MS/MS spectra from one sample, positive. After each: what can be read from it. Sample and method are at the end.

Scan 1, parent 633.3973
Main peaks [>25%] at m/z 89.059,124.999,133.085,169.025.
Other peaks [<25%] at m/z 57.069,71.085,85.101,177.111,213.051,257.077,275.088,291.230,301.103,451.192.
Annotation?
Candidate ion formulas, none certain: C34H58NaO9+ (100% of fragment height). Fragments with one fitting formula: 133.085 C6H13O3+, 89.059 C4H9O2+, 85.101 C6H13+, 71.085 C5H11+, 57.069 C4H9+. Possible markers: 133.085 (polyethylene glycol unit), 89.059 (polyethylene glycol unit). It comes off at 9.9 min.

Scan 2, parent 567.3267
Main peaks [>25%] at m/z 367.111 [C12H25NaO9P+],487.359 [C25H52NaO7+ (HPO3 lost)],567.325 [C25H53NaO10P+ (precursor)].
Other peaks [<25%] at m/z 368.115,425.321 [C23H46NaO5+],488.362,549.314 [C25H51NaO9P+ (H2O lost)].
What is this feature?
Best ion formula, uncertain: C25H53NaO10P+. Confidence 0.68. It comes off at 9.9 min.
Candidates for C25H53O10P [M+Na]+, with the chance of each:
  CCCCCCCCCCCCCOCCOCCOCCOCCOCCOCCOP(=O)(O)O: 0.33
  CC(C)CCCCCCCCCCOCCOCCOCCOCCOCCOCCOP(=O)(O)O: 0.05
  not listed: 0.62

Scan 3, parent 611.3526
Main peaks [>25%] at m/z 411.137 [C14H29NaO10P+],531.384 [C27H56NaO8+ (HPO3 lost)],611.350 [C27H57NaO11P+ (precursor)].
Other peaks [<25%] at m/z 115.086,283.261 [C18H35O2+],367.111 [C12H25NaO9P+],412.140,469.347 [C25H50NaO6+],513.373 [C27H54NaO7+ (H3PO4 lost)],532.387,593.340 [C27H55NaO10P+ (H2O lost)].
Annotation?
Best ion formula, uncertain: C27H57NaO11P+. Confidence 0.60. It comes off at 10.0 min.
Candidates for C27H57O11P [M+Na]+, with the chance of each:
  CCCCCCCCCCCCCOCCOCCOCCOCCOCCOCCOCCOP(=O)(O)O (in silico): 0.14
  not listed: 0.86

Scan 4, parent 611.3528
Main peaks [>25%] at m/z 411.137 [C14H29NaO10P+],531.384 [C27H56NaO8+ (HPO3 lost)],611.350 [C27H57NaO11P+ (precursor)].
Other peaks [<25%] at m/z 115.086,283.262 [C18H35O2+],367.110 [C12H25NaO9P+],412.140,469.347 [C25H50NaO6+],532.387,593.338 [C27H55NaO10P+ (H2O lost)].
Identity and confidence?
Best ion formula, uncertain: C27H57NaO11P+. Confidence 0.60. It comes off at 10.0 min.
Candidates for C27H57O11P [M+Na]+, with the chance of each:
  CCCCCCCCCCCCCOCCOCCOCCOCCOCCOCCOCCOP(=O)(O)O (in silico): 0.14
  not listed: 0.86

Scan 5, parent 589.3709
Main peaks [>25%] at m/z 89.059 [C4H9O2+],124.999 [C2H6O4P+],133.085 [C6H13O3+],169.025 [C4H10O5P+].
Other peaks [<25%] at m/z 57.069 [C4H9+],71.085 [C5H11+],85.101 [C6H13+],177.111 [C8H17O4+],213.051 [C6H14O6P+],231.062 [C6H16O7P+],257.077 [C8H18O7P+],275.088 [C8H20O8P+],301.103 [C10H22O8P+],407.165 [C14H32O11P+].
What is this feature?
Ion C27H58O11P+, likely [M+H]+ of C27H57O11P; structure open. Confidence 0.80. It comes off at 10.0 min.
Candidates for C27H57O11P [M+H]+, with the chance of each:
  CCCCCCCCCCCCCOCCOCCOCCOCCOCCOCCOCCOP(=O)(O)O (in silico): 0.06
  CC(C)CCCCCCCCCCOCCOCCOCCOCCOCCOCCOCCOP(=O)(O)O (in silico): 0.04
  not listed: 0.90

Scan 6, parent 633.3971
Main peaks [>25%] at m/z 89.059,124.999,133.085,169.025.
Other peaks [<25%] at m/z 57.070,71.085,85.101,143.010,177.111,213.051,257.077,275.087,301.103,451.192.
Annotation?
Candidate ion formulas, none certain: C34H58NaO9+ (97% of fragment height). Fragments with one fitting formula: 133.085 C6H13O3+, 89.059 C4H9O2+, 85.101 C6H13+, 71.085 C5H11+, 57.070 C4H9+. Possible markers: 133.085 (polyethylene glycol unit), 89.059 (polyethylene glycol unit). It comes off at 10.0 min.

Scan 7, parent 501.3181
Main peaks [>25%] at m/z 89.059 [C4H9O2+],124.999 [C2H6O4P+],133.085 [C6H13O3+],169.025 [C4H10O5P+],319.114 [C10H24O9P+].
Other peaks [<25%] at m/z 57.069 [C4H9+],71.085 [C5H11+],85.101 [C6H13+],177.112 [C8H17O4+],187.036 [C4H12O6P+],213.051 [C6H14O6P+],231.062 [C6H16O7P+],257.078 [C8H18O7P+],275.088 [C8H20O8P+].
Best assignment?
Tentatively CCCCCCCCCCCCCOCCOCCOCCOCCOCCOP(=O)(O)O or a related isomer (C23H49O9P, [M+H]+). Class: Organic phosphoric acids and derivatives. Confidence 0.51. It comes off at 10.0 min.
Candidates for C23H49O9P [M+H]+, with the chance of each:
  CCCCCCCCCCCCCOCCOCCOCCOCCOCCOP(=O)(O)O: 0.21
  not listed: 0.79

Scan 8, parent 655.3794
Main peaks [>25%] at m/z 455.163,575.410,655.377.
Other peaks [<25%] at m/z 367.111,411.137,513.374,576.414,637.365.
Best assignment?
Mass differences fit H2O to 637.365, HPO3 to 575.410. It comes off at 10.1 min.

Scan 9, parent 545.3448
Main peaks [>25%] at m/z 89.059 [C4H9O2+],124.999 [C2H6O4P+],133.085 [C6H13O3+],169.025 [C4H10O5P+],363.140 [C12H28O10P+].
Other peaks [<25%] at m/z 57.070 [C4H9+],71.085 [C5H11+],85.101 [C6H13+],177.111 [C8H17O4+],213.052 [C6H14O6P+],231.062 [C6H16O7P+],257.078 [C8H18O7P+],275.087 [C8H20O8P+],301.104 [C10H22O8P+].
Identity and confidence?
Tentatively CCCCCCCCCCCCCOCCOCCOCCOCCOCCOCCOP(=O)(O)O or a related isomer (C25H53O10P, [M+H]+). Class: Organic phosphoric acids and derivatives. Confidence 0.51. It comes off at 10.1 min.
Candidates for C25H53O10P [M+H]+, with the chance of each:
  CCCCCCCCCCCCCOCCOCCOCCOCCOCCOCCOP(=O)(O)O: 0.18
  CC(C)CCCCCCCCCCOCCOCCOCCOCCOCCOCCOP(=O)(O)O: 0.08
  not listed: 0.74

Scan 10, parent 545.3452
Main peaks [>25%] at m/z 89.059 [C4H9O2+],124.999 [C2H6O4P+],133.085 [C6H13O3+],169.025 [C4H10O5P+],213.051 [C6H14O6P+],363.139 [C12H28O10P+].
Other peaks [<25%] at m/z 57.069 [C4H9+],71.085 [C5H11+],85.101 [C6H13+],177.111 [C8H17O4+],231.062 [C6H16O7P+],257.077 [C8H18O7P+],319.114 [C10H24O9P+],527.461.
Which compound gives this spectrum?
Tentatively CCCCCCCCCCCCCOCCOCCOCCOCCOCCOCCOP(=O)(O)O or a related isomer (C25H53O10P, [M+H]+). Class: Organic phosphoric acids and derivatives. Confidence 0.51. It comes off at 10.2 min.
Candidates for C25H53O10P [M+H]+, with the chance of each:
  CCCCCCCCCCCCCOCCOCCOCCOCCOCCOCCOP(=O)(O)O: 0.18
  CC(C)CCCCCCCCCCOCCOCCOCCOCCOCCOCCOP(=O)(O)O: 0.08
  not listed: 0.74

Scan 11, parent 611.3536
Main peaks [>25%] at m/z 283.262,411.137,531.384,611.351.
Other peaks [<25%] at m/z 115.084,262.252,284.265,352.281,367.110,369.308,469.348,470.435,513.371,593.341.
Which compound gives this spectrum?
Best ion formula, uncertain: C34H52NaO8+. A better scan would help confirm this. It comes off at 10.2 min.

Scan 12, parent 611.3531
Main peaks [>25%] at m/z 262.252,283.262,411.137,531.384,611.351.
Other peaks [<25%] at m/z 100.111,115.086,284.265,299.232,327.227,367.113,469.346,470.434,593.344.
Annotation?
Mass differences fit HPO3 to 531.384. Fragments with one fitting formula: 115.086 C5H11N2O+, 100.111 C6H14N+. It comes off at 10.3 min.

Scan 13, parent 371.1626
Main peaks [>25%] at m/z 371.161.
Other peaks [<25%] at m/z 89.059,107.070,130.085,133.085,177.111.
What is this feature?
Likely siloxane background ion. A better scan would help confirm this. Confidence 0.93. It comes off at 10.3 min.

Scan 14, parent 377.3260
Main peaks [>25%] at m/z 89.059,133.085,195.122 [C8H19O5+].
Other peaks [<25%] at m/z 57.069 [C4H9+],71.085 [C5H11+],85.101 [C6H13+],107.070 [C4H11O3+],130.086,151.096 [C6H15O4+],177.111,227.199.
What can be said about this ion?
Tentatively 2-[2-[2-(2-tridecoxyethoxy)ethoxy]ethoxy]ethanol, CCCCCCCCCCCCCOCCOCCOCCOCCO or a related isomer (C21H44O5, [M+H]+). Confidence 0.57. It comes off at 10.5 min.
Candidates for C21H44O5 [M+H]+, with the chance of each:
  2-[2-[2-(2-tridecoxyethoxy)ethoxy]ethoxy]ethanol, CCCCCCCCCCCCCOCCOCCOCCOCCO: 0.57
  not listed: 0.43

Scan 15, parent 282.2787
Main peaks [>25%] at m/z 247.241 [C18H31+ (H2O + NH3 lost)],265.251 [C18H33O+ (NH3 lost)],282.278 [C18H36NO+ (precursor)].
Other peaks [<25%] at m/z 83.085 [C6H11+],95.085 [C7H11+],97.101 [C7H13+],109.101 [C8H13+],111.116 [C8H15+],114.091 [C6H12NO+],121.101 [C9H13+],128.106 [C7H14NO+],135.116 [C10H15+],149.132 [C11H17+],163.147.
Annotation?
A weak lead: FA 18:1 amide, C18H35NO, [M+H]+. Confidence 0.53. It comes off at 10.6 min.

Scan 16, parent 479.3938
Main peaks [>25%] at m/z 57.070 [C4H9+],59.049 [C3H7O+],71.085 [C5H11+],89.059,117.090 [C6H13O2+],399.306.
Other peaks [<25%] at m/z 69.070 [C5H9+],83.086 [C6H11+],95.085 [C7H11+],97.100 [C7H13+],113.132 [C8H17+],133.085,177.112,279.058.
What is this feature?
Ion C26H55O7+, likely [M+H]+ of C26H54O7; structure open. Confidence 0.84. It comes off at 10.6 min.
Candidates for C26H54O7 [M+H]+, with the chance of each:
  3,6,9,12,15,18-Hexaoxadotriacontan-1-ol, CCCCCCCCCCCCCCOCCOCCOCCOCCOCCOCCO: 0.30
  CCCCCCCCCCCCOCC(C)OCC(C)OCCOCCOCCOCCO: 0.04
  not listed: 0.66

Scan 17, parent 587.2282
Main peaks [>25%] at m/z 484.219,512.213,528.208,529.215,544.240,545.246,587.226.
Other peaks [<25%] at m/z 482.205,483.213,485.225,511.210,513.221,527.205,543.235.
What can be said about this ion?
Best ion formula, uncertain: C35H31N4O5+. A better scan would help confirm this. It comes off at 10.8 min.

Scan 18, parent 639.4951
Main peaks [>25%] at m/z 89.059,169.025 [C4H10O5P+],275.088 [C8H20O8P+],283.262 [C18H35O2+],311.293 [C20H39O2+].
Other peaks [<25%] at m/z 71.085 [C5H11+],124.999 [C2H6O4P+],133.085,177.111,187.035 [C4H12O6P+],231.062 [C6H16O7P+],284.265,312.297,457.290 [C21H46O8P+].
What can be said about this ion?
Ion C34H72O8P+, likely [M+H]+ of C34H71O8P; structure open. Class: Organic phosphoric acids and derivatives. Confidence 0.78. It comes off at 10.9 min.
Candidates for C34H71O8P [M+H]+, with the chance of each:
  bis[2-(2-tridecoxyethoxy)ethyl] hydrogen phosphate, CCCCCCCCCCCCCOCCOCCOP(=O)(O)OCCOCCOCCCCCCCCCCCCC: 0.30
  CCCCCCCCCCCCCCCCCCCCCCCCCCOCCOCCOCCOCCOP(=O)(O)O (in silico): 0.03
  CCCCCCCCCCCCCOCCOCCOCCOCCOP(=O)(O)OCCCCCCCCCCCCC (in silico): 0.03
  not listed: 0.64

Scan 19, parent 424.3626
Main peaks [>25%] at m/z 89.059,133.085,239.148 [C10H23O6+].
Other peaks [<25%] at m/z 57.070 [C4H9+],71.085 [C5H11+],85.101 [C6H13+],107.070 [C4H11O3+],121.101 [C9H13+],130.086,150.805,151.097 [C6H15O4+],177.112,368.227,409.146.
Annotation?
[M+NH4]+ of C22H46O6; probably Laureth-5, CCCCCCCCCCCCOCCOCCOCCOCCOCCO or a near isomer. Class: Organooxygen compounds. Confidence 0.74. It comes off at 10.9 min.
Candidates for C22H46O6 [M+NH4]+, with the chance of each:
  Laureth-5, CCCCCCCCCCCCOCCOCCOCCOCCOCCO: 0.47
  CCCCCCCCCCC(C)OCCOCCOCCOCCOCCO: 0.17
  CCCCCCCCCC(CC)OCCOCCOCCOCCOCCO: 0.09
  CCCCCCCC(CCCC)OCCOCCOCCOCCOCCO: 0.04
  not listed: 0.23

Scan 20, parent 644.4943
Main peaks [>25%] at m/z 89.059 [C4H9O2+],133.085 [C6H13O3+],177.111 [C8H17O4+].
Other peaks [<25%] at m/z 57.069 [C4H9+],71.085 [C5H11+],73.064 [C4H9O+],85.101 [C6H13+],87.044 [C4H7O2+],97.101 [C7H13+],107.070 [C4H11O3+],117.090 [C6H13O2+],130.085,175.095 [C8H15O4+],213.110.
Best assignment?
Tentatively CCCCCCCCCCCCOCCOCCOCCOCCOCCOCCOCCOCCOCCOCCO or a related isomer (C32H66O11, [M+NH4]+). Confidence 0.52. It comes off at 11.1 min.
Candidates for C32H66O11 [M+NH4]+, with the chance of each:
  CCCCCCCCCCCCOCCOCCOCCOCCOCCOCCOCCOCCOCCOCCO: 0.52
  not listed: 0.48

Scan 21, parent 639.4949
Main peaks [>25%] at m/z 89.059,124.999 [C2H6O4P+],133.085,169.025 [C4H10O5P+],275.088 [C8H20O8P+],283.262 [C18H35O2+],284.265,311.293 [C20H39O2+],312.296.
Other peaks [<25%] at m/z 71.085 [C5H11+],177.111,187.036 [C4H12O6P+],231.061 [C6H16O7P+],457.291 [C21H46O8P+].
What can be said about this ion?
Ion C34H72O8P+, likely [M+H]+ of C34H71O8P; structure open. Confidence 0.77. It comes off at 11.2 min.
Candidates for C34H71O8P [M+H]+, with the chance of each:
  bis[2-(2-tridecoxyethoxy)ethyl] hydrogen phosphate, CCCCCCCCCCCCCOCCOCCOP(=O)(O)OCCOCCOCCCCCCCCCCCCC: 0.30
  CCCCCCCCCCCCCCCCCCCCCCCCCCOCCOCCOCCOCCOP(=O)(O)O (in silico): 0.03
  CCCCCCCCCCCCCOCCOCCOCCOCCOP(=O)(O)OCCCCCCCCCCCCC (in silico): 0.03
  not listed: 0.64

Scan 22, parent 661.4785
Main peaks [>25%] at m/z 399.306 [C21H44NaO5+],479.272 [C21H45NaO8P+],661.472 [C34H71NaO8P+ (precursor)].
Other peaks [<25%] at m/z 279.059 [C8H17NaO7P+].
Best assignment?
Ion C34H71NaO8P+, likely [M+Na]+ of C34H71O8P; structure open. This ion alone may not settle the call. Confidence 0.73. It comes off at 11.5 min.

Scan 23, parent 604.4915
Main peaks [>25%] at m/z 348.249 [C19H35NNaO3+],604.488 [C35H67NNaO5+ (precursor)].
Other peaks [<25%] at m/z 349.252,362.265 [C20H37NNaO3+].
Annotation?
Ion C35H67NNaO5+, likely [M+Na]+ of C35H67NO5; structure open. Class: Carboxylic acids and derivatives. A better scan would help confirm this. Confidence 0.90. It comes off at 11.5 min.
Candidates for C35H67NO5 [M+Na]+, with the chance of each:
  2-(9-pentadecanoyloxyoctadecanoylamino)acetic acid, CCCCCCCCCCCCCCC(=O)OC(CCCCCCCCC)CCCCCCCC(=O)NCC(=O)O: 0.17
  CCCCCCCCCCCCCCCC(CC(=O)NCC(=O)O)OC(=O)CCCCCCCCCCCC(C)C (in silico): 0.03
  COC(=O)CNC(=O)CC(CCCCCCCCCCCC(C)C)OC(=O)CCCCCCCCCCCC(C)C (in silico): 0.03
  not listed: 0.77

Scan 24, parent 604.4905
Main peaks [>25%] at m/z 348.249 [C19H35NNaO3+],604.489 [C35H67NNaO5+ (precursor)].
Other peaks [<25%] at m/z 349.253,362.265 [C20H37NNaO3+].
Which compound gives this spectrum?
Ion C35H67NNaO5+, likely [M+Na]+ of C35H67NO5; structure open. A better scan would help confirm this. Confidence 0.91. It comes off at 11.6 min.
Candidates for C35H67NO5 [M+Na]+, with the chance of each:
  2-(9-pentadecanoyloxyoctadecanoylamino)acetic acid, CCCCCCCCCCCCCCC(=O)OC(CCCCCCCCC)CCCCCCCC(=O)NCC(=O)O: 0.17
  CCCCCCCCCCCCCCCC(CC(=O)NCC(=O)O)OC(=O)CCCCCCCCCCCC(C)C (in silico): 0.03
  COC(=O)CNC(=O)CC(CCCCCCCCCCCC(C)C)OC(=O)CCCCCCCCCCCC(C)C (in silico): 0.03
  not listed: 0.77

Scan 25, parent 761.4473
Main peaks [>25%] at m/z 325.234 [C17H34NaO4+],535.431 [C31H60NaO5+],536.434.
Other peaks [<25%] at m/z 230.992 [C6H8NaO6S+],249.003,285.242 [C17H33O3+],307.223 [C17H32NaO3+],326.237,341.049,551.246 [C23H44NaO11S+].
Annotation?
A weak lead: SQDG 28:0, C37H70O12S, [M+Na]+. Confidence 0.69. It comes off at 12.1 min.

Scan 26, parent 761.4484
Main peaks [>25%] at m/z 325.233 [C17H34NaO4+],535.431 [C31H60NaO5+],536.434.
Other peaks [<25%] at m/z 230.992 [C6H8NaO6S+],249.003 [C6H10NaO7S+],285.242 [C17H33O3+],307.223 [C17H32NaO3+],326.237.
Identity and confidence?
A weak lead: SQDG 28:0, C37H70O12S, [M+Na]+. Confidence 0.69. It comes off at 12.4 min.

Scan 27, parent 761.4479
Main peaks [>25%] at m/z 325.234 [C17H34NaO4+],535.431 [C31H60NaO5+],536.434.
Other peaks [<25%] at m/z 230.992 [C6H8NaO6S+],249.003,285.241 [C17H33O3+],307.223 [C17H32NaO3+],326.237.
What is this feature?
A weak lead: SQDG 28:0, C37H70O12S, [M+Na]+. Confidence 0.69. It comes off at 12.4 min.

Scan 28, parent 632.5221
Main peaks [>25%] at m/z 632.519 [C37H71NNaO5+ (precursor)].
Other peaks [<25%] at m/z 319.222,362.265 [C20H37NNaO3+],363.267,376.277,390.297 [C22H41NNaO3+].
Annotation?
Ion C37H71NNaO5+, likely [M+Na]+ of C37H71NO5; structure open. Confidence 0.89. It comes off at 13.0 min.
Candidates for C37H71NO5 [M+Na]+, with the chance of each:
  2-(9-heptadecanoyloxyoctadecanoylamino)acetic acid, CCCCCCCCCCCCCCCCC(=O)OC(CCCCCCCCC)CCCCCCCC(=O)NCC(=O)O: 0.46
  CC(C)CCCCCCCCCCCCCC(=O)OC(CCCCCCCCCCCCC(C)C)CC(=O)NCC(=O)O (in silico): 0.04
  not listed: 0.50

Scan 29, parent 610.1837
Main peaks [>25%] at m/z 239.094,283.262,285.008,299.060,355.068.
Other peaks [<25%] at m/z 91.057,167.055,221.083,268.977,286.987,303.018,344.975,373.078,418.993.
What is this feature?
Likely siloxane background ion. Confidence 0.95. It comes off at 13.7 min.

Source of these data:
Source given for the study: environmental samples
Instrument: LTQ Orbitrap Elite
Study design: Coastal water and aerosol samples were collected near a sewage-polluted river mouth and at a reference site to test whether coastal water pollution transfers to air in sea spray aerosol. Non-targeted LC-MS/MS was used to find chemical links between polluted water and aerosol.
Sample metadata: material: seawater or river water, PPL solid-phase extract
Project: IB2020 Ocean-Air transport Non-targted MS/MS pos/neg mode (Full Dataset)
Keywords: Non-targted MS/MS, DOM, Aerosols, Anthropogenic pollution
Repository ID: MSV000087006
